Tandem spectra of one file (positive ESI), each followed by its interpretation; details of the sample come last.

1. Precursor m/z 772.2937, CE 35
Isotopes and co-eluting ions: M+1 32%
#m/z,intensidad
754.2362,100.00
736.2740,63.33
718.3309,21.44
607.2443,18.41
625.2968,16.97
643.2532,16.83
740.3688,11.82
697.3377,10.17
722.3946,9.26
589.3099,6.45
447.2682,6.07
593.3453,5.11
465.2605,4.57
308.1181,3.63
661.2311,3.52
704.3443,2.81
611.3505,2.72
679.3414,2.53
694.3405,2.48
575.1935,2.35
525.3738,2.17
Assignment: Neutral losses: 2 H2O to 736.2740, C5H7NO3 to 643.2532. No confident formula. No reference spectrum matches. tR 3384 s.

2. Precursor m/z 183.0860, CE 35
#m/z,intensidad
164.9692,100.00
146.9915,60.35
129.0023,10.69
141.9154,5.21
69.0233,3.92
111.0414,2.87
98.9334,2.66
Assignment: Ion formula probably C6H15O6+. A better scan would help confirm this. Much of the strong signal is not assigned to this ion. tR 3372 s.

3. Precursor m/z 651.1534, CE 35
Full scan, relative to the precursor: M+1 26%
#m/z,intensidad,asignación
271.1180,100.00,C13H19O6+
519.1871,63.57,C26H31O11+
433.2069,5.73,
565.1796,4.92,
475.2280,3.12,
403.2288,2.95,
378.3387,2.60,
Assignment: Ion formula C29H31O17+; adduct and structure open. A better scan would help confirm this. Confidence 0.96. tR 3156 s.

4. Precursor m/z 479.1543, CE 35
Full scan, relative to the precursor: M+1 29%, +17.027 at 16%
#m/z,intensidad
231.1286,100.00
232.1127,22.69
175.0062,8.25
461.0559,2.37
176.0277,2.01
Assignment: Ion formula probably C23H27O11+. A better scan would help confirm this. Much of the strong signal is not assigned to this ion. tR 3377 s.

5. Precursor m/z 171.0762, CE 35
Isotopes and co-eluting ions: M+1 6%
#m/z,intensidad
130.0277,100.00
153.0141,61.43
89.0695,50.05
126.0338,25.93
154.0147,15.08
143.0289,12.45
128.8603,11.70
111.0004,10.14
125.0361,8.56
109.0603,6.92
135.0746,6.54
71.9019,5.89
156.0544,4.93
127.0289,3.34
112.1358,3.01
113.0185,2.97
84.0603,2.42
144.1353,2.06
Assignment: Ion formula probably C7H11N2O3+. A better scan would help confirm this. Much of the strong signal is not assigned to this ion. tR 3470 s.

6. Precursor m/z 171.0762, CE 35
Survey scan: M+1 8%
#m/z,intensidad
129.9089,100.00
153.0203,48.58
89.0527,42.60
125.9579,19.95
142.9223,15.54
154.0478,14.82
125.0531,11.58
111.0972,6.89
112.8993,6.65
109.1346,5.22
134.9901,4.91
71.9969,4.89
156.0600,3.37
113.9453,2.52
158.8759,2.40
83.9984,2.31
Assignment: Ion formula probably C7H11N2O3+. Much of the strong signal is not assigned to this ion. tR 3465 s.

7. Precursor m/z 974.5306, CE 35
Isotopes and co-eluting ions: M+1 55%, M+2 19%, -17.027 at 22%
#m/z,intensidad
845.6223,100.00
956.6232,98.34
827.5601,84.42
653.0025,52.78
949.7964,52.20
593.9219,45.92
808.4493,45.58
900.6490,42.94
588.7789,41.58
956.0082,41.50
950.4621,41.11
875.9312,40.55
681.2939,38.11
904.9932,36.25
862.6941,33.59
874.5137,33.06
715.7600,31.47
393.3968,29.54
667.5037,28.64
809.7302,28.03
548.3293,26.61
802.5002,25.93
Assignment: Ion formula probably C48H80NO19+. Much of the strong signal is not assigned to this ion. tR 3399 s.

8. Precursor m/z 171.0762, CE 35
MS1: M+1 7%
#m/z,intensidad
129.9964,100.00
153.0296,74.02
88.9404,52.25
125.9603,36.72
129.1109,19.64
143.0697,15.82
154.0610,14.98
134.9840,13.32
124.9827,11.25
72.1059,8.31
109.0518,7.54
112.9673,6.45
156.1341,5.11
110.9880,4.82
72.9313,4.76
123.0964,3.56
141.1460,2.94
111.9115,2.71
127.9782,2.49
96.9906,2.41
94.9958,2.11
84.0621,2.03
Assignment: No confident formula. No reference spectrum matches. tR 3354 s.

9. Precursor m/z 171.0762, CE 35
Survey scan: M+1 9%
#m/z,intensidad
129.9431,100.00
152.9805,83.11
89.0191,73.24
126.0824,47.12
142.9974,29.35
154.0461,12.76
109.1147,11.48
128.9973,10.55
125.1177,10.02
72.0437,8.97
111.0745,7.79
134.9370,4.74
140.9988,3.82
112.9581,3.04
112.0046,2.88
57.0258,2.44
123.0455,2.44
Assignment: Fragments with one fitting formula: 72.0437 C3H6NO+. No confident formula. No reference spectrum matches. tR 3326 s.

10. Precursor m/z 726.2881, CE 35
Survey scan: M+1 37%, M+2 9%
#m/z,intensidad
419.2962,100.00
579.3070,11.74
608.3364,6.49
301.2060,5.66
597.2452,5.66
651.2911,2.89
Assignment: Formula candidates: C37H48N3O8S2+ 0.11. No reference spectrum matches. tR 3437 s.

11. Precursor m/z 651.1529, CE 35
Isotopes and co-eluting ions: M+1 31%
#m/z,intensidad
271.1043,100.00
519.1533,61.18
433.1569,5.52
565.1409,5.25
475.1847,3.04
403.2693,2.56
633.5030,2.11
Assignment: Ion formula C29H31O17+; adduct and structure open. A better scan would help confirm this. tR 3160 s.

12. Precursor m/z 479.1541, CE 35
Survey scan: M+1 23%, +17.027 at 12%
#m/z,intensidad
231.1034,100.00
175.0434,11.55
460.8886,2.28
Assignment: Ion formula probably C23H27O11+. A better scan would help confirm this. tR 3383 s.

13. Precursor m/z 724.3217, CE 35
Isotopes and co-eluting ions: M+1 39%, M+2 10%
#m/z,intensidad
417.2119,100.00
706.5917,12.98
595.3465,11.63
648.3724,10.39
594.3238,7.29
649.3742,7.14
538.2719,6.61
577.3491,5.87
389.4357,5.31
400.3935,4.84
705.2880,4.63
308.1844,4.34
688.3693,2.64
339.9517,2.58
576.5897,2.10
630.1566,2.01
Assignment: Formula candidates: C32H56NO13P2+ 0.15. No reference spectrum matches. tR 3534 s.

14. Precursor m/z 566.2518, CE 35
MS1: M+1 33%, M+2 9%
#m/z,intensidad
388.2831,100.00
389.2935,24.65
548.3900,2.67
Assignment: Formula candidates: C28H41NO9P+ 0.14. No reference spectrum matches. tR 3290 s.

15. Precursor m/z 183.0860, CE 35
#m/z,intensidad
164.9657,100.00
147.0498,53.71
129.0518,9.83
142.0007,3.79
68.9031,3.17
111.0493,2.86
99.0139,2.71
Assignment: Ion formula probably C6H15O6+. Much of the strong signal is not assigned to this ion. tR 3281 s.

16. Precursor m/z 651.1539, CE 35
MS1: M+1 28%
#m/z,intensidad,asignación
271.0610,100.00,C15H11O5+
519.1541,61.82,
433.1234,5.30,
565.1147,4.18,
475.1291,3.61,
403.2189,2.70,
Assignment: Ion formula C29H31O17+; adduct and structure open. A better scan would help confirm this. Confidence 0.98. tR 3246 s.

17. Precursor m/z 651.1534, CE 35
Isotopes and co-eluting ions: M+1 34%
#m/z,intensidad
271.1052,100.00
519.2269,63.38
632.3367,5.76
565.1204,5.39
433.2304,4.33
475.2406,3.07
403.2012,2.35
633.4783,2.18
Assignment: Ion formula C29H31O17+; adduct and structure open. A better scan would help confirm this. Much of the strong signal is not assigned to this ion. tR 3348 s.

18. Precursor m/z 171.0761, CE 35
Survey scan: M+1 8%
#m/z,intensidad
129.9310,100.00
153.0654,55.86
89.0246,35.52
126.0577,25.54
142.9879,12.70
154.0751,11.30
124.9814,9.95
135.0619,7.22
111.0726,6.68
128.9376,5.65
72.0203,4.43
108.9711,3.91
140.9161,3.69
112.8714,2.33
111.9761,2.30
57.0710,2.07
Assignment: Ion formula probably C7H11N2O3+. Much of the strong signal is not assigned to this ion. tR 3360 s.

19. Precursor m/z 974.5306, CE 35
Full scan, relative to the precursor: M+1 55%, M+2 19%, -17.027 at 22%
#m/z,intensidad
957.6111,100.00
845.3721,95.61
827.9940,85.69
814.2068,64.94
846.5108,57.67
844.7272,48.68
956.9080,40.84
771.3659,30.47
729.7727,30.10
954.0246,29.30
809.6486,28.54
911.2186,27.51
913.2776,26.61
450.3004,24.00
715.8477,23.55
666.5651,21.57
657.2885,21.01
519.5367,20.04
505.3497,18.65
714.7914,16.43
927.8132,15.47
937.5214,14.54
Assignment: Ion formula probably C48H80NO19+. A better scan would help confirm this. Much of the strong signal is not assigned to this ion. tR 3399 s.

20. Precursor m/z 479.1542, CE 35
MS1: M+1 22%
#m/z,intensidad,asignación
231.1016,100.00,C14H15O3+
175.0256,9.74,
460.8743,2.53,
Assignment: Ion formula probably C23H27O11+. Confidence 0.74. tR 3372 s.

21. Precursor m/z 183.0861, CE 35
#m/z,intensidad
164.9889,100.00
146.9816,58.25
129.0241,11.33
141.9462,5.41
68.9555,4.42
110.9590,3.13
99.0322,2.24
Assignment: Ion formula probably C6H15O6+. A better scan would help confirm this. Much of the strong signal is not assigned to this ion. tR 3369 s.

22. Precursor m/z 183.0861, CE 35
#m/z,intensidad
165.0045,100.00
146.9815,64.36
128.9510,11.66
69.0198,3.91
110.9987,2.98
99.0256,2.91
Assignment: Ion formula probably C6H15O6+. Much of the strong signal is not assigned to this ion. tR 3444 s.

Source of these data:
Listed for the study as a whole: Petroselinum crispum, blank sample
Instrument: LTQ-FT (Thermo Fisher Scientific)
Run details: organism: Petroselinum crispum; tissue: root; cultivar: Paramount
Study: LC-MS analysis of parsley
Repository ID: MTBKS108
